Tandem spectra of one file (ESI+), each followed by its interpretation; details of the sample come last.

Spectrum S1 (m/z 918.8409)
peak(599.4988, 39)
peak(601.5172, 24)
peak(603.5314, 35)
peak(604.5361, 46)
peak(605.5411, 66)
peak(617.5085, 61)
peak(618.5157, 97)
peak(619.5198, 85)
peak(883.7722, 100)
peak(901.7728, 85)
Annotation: Ion formula probably C58H112NO6+. tR 9.6 min.

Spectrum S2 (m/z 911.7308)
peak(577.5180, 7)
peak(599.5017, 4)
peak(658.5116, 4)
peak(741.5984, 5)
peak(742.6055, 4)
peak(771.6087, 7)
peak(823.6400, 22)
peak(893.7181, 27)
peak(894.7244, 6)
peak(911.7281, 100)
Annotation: Ion formula probably C55H100NaO8+. tR 9.2 min.
Peak formulas, by exact mass: 823.6400: C50H88NaO7+ loss of C5H12O; 893.7181: C55H98NaO7+ loss of H2O; 911.7281: precursor

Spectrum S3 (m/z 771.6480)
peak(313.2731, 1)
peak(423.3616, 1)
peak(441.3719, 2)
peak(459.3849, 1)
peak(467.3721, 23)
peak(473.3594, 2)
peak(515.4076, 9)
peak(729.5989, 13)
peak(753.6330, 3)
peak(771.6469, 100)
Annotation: Ion formula probably C49H87O6+. tR 9.2 min.
Peak formulas, by exact mass: 313.2731: C19H37O3+; 441.3719: C30H49O2+; 459.3849: C30H51O3+; 467.3721: C28H51O5+; 473.3594: C30H49O4+; 515.4076: C33H55O4+; 729.5989: C46H81O6+ loss of C3H6; 771.6469: precursor

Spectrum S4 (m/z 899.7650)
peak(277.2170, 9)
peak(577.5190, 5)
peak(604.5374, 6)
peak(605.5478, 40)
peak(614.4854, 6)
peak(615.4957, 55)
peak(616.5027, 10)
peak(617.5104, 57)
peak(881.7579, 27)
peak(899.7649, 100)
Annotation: Ion formula probably C57H103O7+. This ion alone may not settle the call. tR 9.5 min.
Peak formulas, by exact mass: 277.2170: C18H29O2+; 577.5190: C37H69O4+; 605.5478: C39H73O4+; 615.4957: C39H67O5+; 617.5104: C39H69O5+; 881.7579: C57H101O6+ loss of H2O; 899.7649: precursor

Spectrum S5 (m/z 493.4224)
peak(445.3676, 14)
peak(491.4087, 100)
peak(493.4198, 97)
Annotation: Candidate ion formulas, none certain: C31H57O4+ (score 0.83, explains 72%). The first would be C31H56O4 as [M+H]+. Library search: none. tR 9.6 min.

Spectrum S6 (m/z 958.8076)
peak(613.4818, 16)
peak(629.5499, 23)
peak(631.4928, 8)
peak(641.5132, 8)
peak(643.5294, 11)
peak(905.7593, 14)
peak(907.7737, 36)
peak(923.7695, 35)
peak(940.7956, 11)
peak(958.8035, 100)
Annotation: Ion formula probably C59H108NO8+. tR 9.3 min.
Peak formulas, by exact mass: 613.4818: C39H65O5+; 629.5499: C41H73O4+; 631.4928: C39H67O6+; 641.5132: C41H69O5+; 643.5294: C41H71O5+; 905.7593: C59H101O6+ loss of 2 H2O + NH3; 923.7695: C59H103O7+ loss of H2O + NH3; 940.7956: C59H106NO7+ loss of H2O; 958.8035: precursor

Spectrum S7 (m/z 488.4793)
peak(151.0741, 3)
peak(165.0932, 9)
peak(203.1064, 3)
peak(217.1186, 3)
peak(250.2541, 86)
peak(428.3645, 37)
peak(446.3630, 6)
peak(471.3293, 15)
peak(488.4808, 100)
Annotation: Probably Cer 33:1;O2, C33H65NO3, as [M+H-2H2O]+. tR 9.7 min.
Peak formulas, by exact mass: 250.2541: C17H32N+; 488.4808: precursor

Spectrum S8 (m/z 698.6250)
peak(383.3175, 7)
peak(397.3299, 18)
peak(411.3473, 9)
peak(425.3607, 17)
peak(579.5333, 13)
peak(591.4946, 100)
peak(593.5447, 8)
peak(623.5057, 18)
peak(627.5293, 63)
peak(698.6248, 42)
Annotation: Ion formula probably C42H84NO6+. This scan alone may not settle the call. Much of the strong signal is not assigned to this ion. tR 9.3 min.

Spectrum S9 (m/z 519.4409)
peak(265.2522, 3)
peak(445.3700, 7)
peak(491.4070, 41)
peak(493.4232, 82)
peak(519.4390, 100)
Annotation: Candidate ion formulas, none certain: C33H59O4+ (score 0.78, explains 81%). The first would be C33H58O4 as [M+H]+. Under C33H59O4+: fragments: 493.4232 C31H57O4+, 491.4070 C31H55O4+, 445.3700 C29H49O3+. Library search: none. tR 9.6 min.

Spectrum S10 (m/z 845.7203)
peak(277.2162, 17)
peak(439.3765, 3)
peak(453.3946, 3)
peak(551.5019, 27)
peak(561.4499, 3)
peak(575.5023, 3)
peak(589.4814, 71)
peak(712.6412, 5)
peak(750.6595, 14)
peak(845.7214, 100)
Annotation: Ion formula probably C53H97O7+. tR 9.4 min.
Peak formulas, by exact mass: 277.2162: C18H29O2+; 439.3765: C27H51O4+; 453.3946: C28H53O4+; 551.5019: C35H67O4+; 561.4499: C35H61O5+; 575.5023: C37H67O4+; 589.4814: C37H65O5+; 845.7214: precursor

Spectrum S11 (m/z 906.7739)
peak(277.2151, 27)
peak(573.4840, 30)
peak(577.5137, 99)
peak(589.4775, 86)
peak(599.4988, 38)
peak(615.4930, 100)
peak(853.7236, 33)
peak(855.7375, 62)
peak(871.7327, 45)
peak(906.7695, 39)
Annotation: Composition C55H104NO8+; not identified further. tR 9.2 min.

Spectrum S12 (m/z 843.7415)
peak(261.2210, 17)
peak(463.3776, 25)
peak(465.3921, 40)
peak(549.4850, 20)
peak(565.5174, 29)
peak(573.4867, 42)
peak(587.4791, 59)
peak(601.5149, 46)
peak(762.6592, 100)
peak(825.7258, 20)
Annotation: Ion formula probably C54H99O6+. Likely class: Glycerolipids. tR 9.3 min.
Peak formulas, by exact mass: 261.2210: C18H29O+; 463.3776: C29H51O4+; 465.3921: C29H53O4+; 549.4850: C35H65O4+; 565.5174: C36H69O4+; 573.4867: C37H65O4+; 601.5149: C39H69O4+

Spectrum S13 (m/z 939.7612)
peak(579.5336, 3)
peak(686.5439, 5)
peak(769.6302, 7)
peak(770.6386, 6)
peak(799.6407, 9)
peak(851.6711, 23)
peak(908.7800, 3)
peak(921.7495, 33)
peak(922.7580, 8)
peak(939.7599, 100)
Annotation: Ion formula probably C57H104NaO8+. tR 9.5 min.
Peak formulas, by exact mass: 851.6711: C52H92NaO7+ loss of C5H12O; 921.7495: C57H102NaO7+ loss of H2O; 939.7599: precursor

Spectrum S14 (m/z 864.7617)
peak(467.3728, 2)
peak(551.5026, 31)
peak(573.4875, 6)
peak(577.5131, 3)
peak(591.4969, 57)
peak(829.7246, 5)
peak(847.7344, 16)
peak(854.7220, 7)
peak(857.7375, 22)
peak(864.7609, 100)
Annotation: Ion formula probably C53H102NO7+. tR 9.7 min.
Peak formulas, by exact mass: 467.3728: C28H51O5+; 551.5026: C35H67O4+; 591.4969: C37H67O5+; 829.7246: C53H97O6+ loss of H2O + NH3; 847.7344: C53H99O7+ loss of NH3; 864.7609: precursor

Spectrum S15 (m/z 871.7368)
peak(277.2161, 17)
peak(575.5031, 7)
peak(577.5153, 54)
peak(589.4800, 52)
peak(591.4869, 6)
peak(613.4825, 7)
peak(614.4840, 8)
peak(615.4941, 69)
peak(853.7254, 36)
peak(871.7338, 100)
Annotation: Ion formula probably C55H99O7+. tR 9.2 min.
Peak formulas, by exact mass: 277.2161: C18H29O2+; 575.5031: C37H67O4+; 577.5153: C37H69O4+; 589.4800: C37H65O5+; 613.4825: C39H65O5+; 615.4941: C39H67O5+; 853.7254: C55H97O6+ loss of H2O; 871.7338: precursor

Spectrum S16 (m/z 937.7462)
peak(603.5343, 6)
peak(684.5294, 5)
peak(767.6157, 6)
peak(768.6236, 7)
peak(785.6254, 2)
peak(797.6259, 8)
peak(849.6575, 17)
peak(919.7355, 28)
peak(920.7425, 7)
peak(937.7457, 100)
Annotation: Ion formula probably C57H102NaO8+. tR 9.3 min.
Peak formulas, by exact mass: 849.6575: C52H90NaO7+ loss of C5H12O; 919.7355: C57H100NaO7+ loss of H2O; 937.7457: precursor

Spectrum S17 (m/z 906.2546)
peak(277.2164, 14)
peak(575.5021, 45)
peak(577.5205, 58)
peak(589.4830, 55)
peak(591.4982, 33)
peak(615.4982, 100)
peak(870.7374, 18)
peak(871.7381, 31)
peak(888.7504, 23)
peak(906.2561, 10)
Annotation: Reads as siloxane background ion. This scan alone may not settle the call. tR 9.4 min.

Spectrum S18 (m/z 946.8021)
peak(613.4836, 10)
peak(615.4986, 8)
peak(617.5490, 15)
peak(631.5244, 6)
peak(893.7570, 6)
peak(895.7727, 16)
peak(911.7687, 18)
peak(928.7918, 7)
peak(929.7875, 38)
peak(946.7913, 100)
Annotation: Likely formula C58H104O8 ([M+NH4]+, ion C58H108NO8+). tR 9.4 min.
Peak formulas, by exact mass: 615.4986: C39H67O5+; 617.5490: C40H73O4+; 893.7570: C58H101O6+ loss of 2 H2O + NH3; 911.7687: C58H103O7+ loss of H2O + NH3; 928.7918: C58H106NO7+ loss of H2O; 929.7875: C58H105O8+ loss of NH3

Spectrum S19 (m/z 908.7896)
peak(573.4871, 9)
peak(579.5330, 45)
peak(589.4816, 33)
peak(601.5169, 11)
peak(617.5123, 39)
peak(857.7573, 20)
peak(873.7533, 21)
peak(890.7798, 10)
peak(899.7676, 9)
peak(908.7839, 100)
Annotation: Ion formula probably C55H106NO8+. tR 9.5 min.

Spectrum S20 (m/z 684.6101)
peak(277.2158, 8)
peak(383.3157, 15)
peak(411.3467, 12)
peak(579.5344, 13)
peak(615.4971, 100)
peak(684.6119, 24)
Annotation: Ion formula probably C41H82NO6+. Much of the strong signal is not assigned to this ion. tR 9.2 min.

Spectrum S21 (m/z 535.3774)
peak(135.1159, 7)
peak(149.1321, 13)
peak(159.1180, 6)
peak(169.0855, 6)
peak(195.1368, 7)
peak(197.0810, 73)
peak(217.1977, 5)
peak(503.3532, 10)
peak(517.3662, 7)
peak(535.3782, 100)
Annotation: Neutral losses: CH4O to 503.3532. Small ions: 159.1180 C12H15+. No confident formula. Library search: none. tR 9.5 min.

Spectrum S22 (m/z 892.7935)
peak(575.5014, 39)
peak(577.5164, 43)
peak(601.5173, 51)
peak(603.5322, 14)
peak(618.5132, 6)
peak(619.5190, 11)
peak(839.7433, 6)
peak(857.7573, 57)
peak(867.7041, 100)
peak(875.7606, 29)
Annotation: Composition C55H106NO7+; not identified further. tR 9.4 min.

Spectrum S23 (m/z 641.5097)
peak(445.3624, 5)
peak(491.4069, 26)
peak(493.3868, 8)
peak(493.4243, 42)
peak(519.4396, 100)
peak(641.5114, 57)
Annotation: Candidate ion formulas, none certain: C36H69N2O7+ (score 0.19, explains 96%). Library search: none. tR 9.6 min.

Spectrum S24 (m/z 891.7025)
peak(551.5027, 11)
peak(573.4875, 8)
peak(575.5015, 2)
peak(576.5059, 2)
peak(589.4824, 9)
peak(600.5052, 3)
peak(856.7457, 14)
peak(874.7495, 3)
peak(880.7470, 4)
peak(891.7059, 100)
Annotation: Ion formula probably C55H96NaO7+. This ion alone may not settle the call. tR 9.2 min.

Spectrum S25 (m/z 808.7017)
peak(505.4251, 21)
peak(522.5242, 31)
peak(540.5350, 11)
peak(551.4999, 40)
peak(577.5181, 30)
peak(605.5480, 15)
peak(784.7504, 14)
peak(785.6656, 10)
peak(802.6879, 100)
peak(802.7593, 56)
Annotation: Ion formula probably C49H94NO7+. This ion alone may not settle the call. tR 9.5 min.

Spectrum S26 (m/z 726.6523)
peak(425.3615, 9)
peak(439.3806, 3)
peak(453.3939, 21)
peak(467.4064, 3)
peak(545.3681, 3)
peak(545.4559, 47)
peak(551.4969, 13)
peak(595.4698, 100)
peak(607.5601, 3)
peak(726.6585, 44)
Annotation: Ion formula probably C44H88NO6+. This scan alone may not settle the call. Much of the strong signal is not assigned to this ion. tR 9.6 min.

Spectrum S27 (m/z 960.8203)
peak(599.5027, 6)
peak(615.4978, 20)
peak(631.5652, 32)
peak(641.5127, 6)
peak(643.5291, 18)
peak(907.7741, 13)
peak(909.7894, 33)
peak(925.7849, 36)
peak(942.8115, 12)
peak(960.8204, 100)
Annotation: Ion formula probably C59H110NO8+. Likely class: Glycerolipids. tR 9.5 min.
Peak formulas, by exact mass: 599.5027: C39H67O4+; 615.4978: C39H67O5+; 631.5652: C41H75O4+; 643.5291: C41H71O5+; 907.7741: C59H103O6+ loss of 2 H2O + NH3; 925.7849: C59H105O7+ loss of H2O + NH3; 942.8115: C59H108NO7+ loss of H2O; 960.8204: precursor

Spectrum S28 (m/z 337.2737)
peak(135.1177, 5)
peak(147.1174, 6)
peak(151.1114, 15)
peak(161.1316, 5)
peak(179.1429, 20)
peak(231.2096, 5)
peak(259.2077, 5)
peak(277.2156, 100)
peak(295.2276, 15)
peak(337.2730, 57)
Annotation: Probably FA 21:3;O, C21H36O3, as [M+H]+. tR 9.4 min.
Peak formulas, by exact mass: 135.1177: C10H15+; 147.1174: C11H15+; 151.1114: C10H15O+; 161.1316: C12H17+; 179.1429: C12H19O+; 231.2096: C17H27+; 259.2077: C18H27O+ loss of C3H10O2; 277.2156: C18H29O2+ loss of C3H8O; 295.2276: C18H31O3+ loss of C3H6; 337.2730: precursor

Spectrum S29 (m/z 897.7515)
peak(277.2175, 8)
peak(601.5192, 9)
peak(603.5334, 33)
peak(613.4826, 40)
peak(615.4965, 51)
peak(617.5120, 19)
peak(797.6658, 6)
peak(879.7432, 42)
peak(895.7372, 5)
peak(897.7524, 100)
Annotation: Ion formula probably C55H102NaO7+. tR 9.3 min.
Peak formulas, by exact mass: 277.2175: C18H29O2+; 613.4826: C37H66NaO5+; 797.6658: C49H90NaO6+; 879.7432: C55H100NaO6+ loss of H2O; 897.7524: precursor

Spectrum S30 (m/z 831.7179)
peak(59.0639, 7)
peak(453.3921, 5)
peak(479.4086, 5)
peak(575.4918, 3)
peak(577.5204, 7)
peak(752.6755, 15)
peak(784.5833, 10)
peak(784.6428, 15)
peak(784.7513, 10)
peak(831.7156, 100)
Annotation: Ion formula probably C51H95N2O6+. This ion alone may not settle the call. tR 9.6 min.

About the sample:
Species: Rattus norvegicus
Preparation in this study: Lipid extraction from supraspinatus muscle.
Health: rotator cuff tear
Material: supraspinatus muscle
Time: 60 days after surgery
Setting: left shoulder
Title: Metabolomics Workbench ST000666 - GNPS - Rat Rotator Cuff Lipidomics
